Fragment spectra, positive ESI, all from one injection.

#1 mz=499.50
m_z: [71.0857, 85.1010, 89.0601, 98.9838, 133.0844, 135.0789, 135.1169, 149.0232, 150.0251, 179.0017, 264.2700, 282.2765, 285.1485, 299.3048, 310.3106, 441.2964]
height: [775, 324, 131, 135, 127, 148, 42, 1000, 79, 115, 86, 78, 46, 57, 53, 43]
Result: By mass alone: 149.0232 C8H5O3+, 89.0601 C4H9O2+, 85.1010 C6H13+, 71.0857 C5H11+. RT = 834 s

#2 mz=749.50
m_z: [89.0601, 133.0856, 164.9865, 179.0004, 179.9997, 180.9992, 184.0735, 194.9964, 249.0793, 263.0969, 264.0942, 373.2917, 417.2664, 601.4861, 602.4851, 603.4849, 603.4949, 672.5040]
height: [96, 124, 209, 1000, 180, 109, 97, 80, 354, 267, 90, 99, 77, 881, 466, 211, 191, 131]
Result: By mass alone: 89.0601 C4H9O2+. RT = 834 s

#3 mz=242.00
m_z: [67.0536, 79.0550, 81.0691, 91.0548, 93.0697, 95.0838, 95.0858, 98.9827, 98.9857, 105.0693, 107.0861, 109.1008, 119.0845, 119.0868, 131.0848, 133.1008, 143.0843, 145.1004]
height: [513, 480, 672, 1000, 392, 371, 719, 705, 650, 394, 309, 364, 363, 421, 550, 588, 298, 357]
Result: No annotation. RT = 834 s

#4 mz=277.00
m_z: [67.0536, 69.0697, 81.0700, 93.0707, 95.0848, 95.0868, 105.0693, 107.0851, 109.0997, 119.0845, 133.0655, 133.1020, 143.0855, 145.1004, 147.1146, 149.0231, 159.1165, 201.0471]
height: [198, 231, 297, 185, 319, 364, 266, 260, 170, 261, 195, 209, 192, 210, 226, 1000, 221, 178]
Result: By mass alone: 149.0231 C8H5O3+, 69.0697 C5H9+. RT = 834 s

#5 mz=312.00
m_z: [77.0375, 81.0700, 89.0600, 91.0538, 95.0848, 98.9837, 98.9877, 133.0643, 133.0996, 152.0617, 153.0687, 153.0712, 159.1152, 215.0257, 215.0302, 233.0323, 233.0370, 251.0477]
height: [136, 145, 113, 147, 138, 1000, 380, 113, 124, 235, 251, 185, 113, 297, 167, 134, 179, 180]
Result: By mass alone: 89.0600 C4H9O2+, 81.0700 C6H9+. RT = 834 s

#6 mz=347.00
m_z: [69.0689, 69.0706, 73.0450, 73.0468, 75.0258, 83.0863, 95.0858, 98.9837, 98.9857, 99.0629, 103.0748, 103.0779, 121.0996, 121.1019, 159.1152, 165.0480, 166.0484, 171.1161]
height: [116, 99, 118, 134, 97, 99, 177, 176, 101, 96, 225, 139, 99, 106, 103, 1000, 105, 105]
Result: By mass alone: 95.0858 C7H11+. RT = 834 s

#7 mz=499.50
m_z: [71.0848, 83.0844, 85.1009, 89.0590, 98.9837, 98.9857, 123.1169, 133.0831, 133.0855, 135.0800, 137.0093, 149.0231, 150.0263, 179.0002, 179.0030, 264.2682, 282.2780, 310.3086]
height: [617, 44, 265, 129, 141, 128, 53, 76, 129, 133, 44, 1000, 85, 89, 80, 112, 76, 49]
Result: By mass alone: 149.0231 C8H5O3+, 123.1169 C9H15+, 85.1009 C6H13+. RT = 834 s

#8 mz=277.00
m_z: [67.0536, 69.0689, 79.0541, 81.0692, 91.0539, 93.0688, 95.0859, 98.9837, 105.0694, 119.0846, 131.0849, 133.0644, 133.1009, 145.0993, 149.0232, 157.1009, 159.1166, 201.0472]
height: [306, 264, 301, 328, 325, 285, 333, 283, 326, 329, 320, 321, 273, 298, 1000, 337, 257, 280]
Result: By mass alone: 149.0232 C8H5O3+, 91.0539 C7H7+, 79.0541 C6H7+. RT = 835 s

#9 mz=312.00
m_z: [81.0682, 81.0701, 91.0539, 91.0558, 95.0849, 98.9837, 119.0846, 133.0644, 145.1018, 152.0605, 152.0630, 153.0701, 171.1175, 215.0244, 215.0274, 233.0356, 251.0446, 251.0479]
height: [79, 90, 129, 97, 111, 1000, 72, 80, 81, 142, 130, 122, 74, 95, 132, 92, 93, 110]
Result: By mass alone: 91.0539 C7H7+, 81.0701 C6H9+. RT = 835 s

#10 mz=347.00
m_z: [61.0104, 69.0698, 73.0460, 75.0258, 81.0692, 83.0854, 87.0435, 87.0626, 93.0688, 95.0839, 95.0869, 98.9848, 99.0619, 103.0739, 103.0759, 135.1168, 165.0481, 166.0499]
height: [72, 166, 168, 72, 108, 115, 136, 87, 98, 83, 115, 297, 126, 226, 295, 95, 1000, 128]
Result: By mass alone: 135.1168 C10H15+, 83.0854 C6H11+, 69.0698 C5H9+. RT = 835 s

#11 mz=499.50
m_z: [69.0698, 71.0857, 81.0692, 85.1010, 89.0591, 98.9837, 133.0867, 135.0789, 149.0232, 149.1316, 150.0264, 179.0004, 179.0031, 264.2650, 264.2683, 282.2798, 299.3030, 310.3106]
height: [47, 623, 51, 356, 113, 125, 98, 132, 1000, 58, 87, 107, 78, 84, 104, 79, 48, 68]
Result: By mass alone: 149.0232 C8H5O3+, 85.1010 C6H13+, 71.0857 C5H11+. RT = 835 s

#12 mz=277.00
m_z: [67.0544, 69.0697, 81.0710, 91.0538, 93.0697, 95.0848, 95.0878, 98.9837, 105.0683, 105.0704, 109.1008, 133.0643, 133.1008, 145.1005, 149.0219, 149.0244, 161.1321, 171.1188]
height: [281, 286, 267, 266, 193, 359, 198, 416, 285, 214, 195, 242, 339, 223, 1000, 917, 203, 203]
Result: By mass alone: 93.0697 C7H9+, 91.0538 C7H7+, 69.0697 C5H9+, 67.0544 C5H7+. RT = 835 s

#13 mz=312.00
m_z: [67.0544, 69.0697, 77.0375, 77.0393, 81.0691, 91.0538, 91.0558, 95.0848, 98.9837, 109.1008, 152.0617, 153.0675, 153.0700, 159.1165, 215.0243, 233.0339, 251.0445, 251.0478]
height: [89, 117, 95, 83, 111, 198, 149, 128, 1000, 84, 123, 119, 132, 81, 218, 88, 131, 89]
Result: By mass alone: 109.1008 C8H13+, 91.0538 C7H7+, 69.0697 C5H9+, 67.0544 C5H7+. RT = 835 s

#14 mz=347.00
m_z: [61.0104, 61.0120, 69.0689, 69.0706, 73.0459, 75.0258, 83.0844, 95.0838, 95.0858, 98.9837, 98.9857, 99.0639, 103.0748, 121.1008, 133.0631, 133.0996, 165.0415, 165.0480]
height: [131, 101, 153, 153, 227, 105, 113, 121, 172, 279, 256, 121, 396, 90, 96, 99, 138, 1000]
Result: By mass alone: 95.0858 C7H11+. RT = 835 s

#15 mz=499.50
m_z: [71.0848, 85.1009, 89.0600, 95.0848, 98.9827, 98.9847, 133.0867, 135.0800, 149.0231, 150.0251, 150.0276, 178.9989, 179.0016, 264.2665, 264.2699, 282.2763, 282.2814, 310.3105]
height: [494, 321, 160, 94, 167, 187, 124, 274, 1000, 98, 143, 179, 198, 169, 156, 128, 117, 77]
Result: By mass alone: 149.0231 C8H5O3+, 89.0600 C4H9O2+, 85.1009 C6H13+. RT = 835 s

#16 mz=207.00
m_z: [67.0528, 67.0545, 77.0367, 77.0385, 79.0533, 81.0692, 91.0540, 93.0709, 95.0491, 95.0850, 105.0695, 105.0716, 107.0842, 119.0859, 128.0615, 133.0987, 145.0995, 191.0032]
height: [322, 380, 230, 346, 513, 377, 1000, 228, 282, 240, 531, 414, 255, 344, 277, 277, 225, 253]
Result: No confident match or formula. RT = 835 s

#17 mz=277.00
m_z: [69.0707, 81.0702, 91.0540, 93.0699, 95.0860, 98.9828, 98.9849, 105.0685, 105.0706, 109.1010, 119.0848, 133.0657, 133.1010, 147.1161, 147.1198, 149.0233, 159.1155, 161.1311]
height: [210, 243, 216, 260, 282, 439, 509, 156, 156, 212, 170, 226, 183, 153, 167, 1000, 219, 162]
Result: By mass alone: 93.0699 C7H9+, 91.0540 C7H7+. RT = 835 s

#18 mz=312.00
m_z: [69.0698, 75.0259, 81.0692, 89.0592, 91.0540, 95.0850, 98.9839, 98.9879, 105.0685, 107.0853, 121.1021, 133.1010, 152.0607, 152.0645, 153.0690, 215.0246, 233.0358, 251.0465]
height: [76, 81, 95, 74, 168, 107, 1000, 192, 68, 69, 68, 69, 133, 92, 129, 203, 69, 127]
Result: By mass alone: 107.0853 C8H11+, 91.0540 C7H7+, 69.0698 C5H9+. RT = 835 s

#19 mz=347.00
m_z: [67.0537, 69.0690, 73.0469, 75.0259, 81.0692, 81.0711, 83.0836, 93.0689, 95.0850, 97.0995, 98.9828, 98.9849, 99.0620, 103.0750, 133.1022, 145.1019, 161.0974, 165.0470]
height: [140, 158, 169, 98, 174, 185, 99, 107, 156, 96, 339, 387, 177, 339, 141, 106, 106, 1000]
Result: By mass alone: 103.0750 C5H11O2+. RT = 835 s

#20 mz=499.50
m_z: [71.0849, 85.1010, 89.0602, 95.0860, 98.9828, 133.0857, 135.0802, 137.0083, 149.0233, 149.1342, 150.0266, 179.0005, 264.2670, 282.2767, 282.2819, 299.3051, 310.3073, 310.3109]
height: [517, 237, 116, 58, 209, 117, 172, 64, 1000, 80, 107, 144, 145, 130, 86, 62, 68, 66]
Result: By mass alone: 95.0860 C7H11+, 89.0602 C4H9O2+, 85.1010 C6H13+. RT = 835 s

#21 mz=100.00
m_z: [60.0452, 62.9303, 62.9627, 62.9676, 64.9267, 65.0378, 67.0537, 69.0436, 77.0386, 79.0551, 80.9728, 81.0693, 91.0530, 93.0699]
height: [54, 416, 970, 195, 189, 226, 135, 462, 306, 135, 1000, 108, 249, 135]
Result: No confident match or formula. RT = 836 s

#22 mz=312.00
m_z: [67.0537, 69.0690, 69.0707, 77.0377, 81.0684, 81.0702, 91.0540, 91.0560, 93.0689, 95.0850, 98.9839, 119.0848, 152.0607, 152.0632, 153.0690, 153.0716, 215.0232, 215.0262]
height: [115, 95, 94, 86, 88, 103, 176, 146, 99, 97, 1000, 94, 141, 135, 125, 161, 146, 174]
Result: By mass alone: 91.0540 C7H7+, 81.0702 C6H9+. RT = 836 s

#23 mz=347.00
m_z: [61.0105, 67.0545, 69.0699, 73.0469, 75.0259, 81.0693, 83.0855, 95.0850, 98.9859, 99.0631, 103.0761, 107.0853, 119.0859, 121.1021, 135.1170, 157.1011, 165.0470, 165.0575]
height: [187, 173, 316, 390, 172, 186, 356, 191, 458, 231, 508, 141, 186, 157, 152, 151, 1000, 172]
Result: By mass alone: 135.1170 C10H15+, 119.0859 C9H11+, 107.0853 C8H11+, 83.0855 C6H11+, 69.0699 C5H9+, 67.0545 C5H7+. RT = 836 s

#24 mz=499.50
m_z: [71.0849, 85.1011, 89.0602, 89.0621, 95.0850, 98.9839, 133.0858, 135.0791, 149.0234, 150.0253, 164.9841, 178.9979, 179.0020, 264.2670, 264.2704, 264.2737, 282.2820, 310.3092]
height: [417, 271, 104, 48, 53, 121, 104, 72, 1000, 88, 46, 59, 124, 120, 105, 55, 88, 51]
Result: By mass alone: 89.0602 C4H9O2+, 85.1011 C6H13+. RT = 836 s

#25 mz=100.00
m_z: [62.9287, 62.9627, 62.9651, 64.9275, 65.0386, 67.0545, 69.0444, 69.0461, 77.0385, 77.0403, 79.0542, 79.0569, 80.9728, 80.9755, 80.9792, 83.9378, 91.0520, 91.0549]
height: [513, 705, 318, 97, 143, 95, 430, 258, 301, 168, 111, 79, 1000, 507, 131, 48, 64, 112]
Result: No confident match or formula. RT = 836 s

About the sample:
Organism listed for the study: Water
Preparation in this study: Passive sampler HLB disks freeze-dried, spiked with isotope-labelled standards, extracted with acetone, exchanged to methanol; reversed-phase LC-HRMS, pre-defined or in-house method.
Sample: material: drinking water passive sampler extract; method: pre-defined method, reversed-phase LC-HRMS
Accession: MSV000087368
